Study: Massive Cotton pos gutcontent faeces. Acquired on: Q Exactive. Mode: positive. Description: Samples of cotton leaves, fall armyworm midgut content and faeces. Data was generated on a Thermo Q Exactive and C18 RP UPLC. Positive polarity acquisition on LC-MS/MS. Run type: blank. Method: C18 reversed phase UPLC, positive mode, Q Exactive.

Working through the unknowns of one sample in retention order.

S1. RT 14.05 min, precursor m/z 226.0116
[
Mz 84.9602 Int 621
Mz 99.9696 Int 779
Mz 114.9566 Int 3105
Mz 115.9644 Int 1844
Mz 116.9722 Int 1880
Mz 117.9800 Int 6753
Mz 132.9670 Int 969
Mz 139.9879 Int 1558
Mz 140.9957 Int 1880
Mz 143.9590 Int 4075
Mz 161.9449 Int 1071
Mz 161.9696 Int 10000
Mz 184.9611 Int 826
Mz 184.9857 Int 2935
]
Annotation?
Reads as inorganic or metal-containing ion. (p = 0.80)

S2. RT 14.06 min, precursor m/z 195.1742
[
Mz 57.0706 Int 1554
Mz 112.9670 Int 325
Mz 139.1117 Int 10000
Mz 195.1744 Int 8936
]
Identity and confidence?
C13H23O+; most likely C13H22O as [M+H]+. No structure assigned. (p = 0.87).
Peak formulas, by exact mass: 195.1744: C13H23O+ precursor | 139.1117: C9H15O+ | 57.0706: C4H9+

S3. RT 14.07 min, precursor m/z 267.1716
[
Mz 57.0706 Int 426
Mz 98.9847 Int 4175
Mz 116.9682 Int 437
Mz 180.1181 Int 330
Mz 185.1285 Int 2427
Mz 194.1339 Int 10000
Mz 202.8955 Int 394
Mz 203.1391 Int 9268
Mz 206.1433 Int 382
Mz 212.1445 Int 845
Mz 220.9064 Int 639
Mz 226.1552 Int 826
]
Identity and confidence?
Ion formula probably C12H28O4P+. Another ion of the same compound would help confirm this.
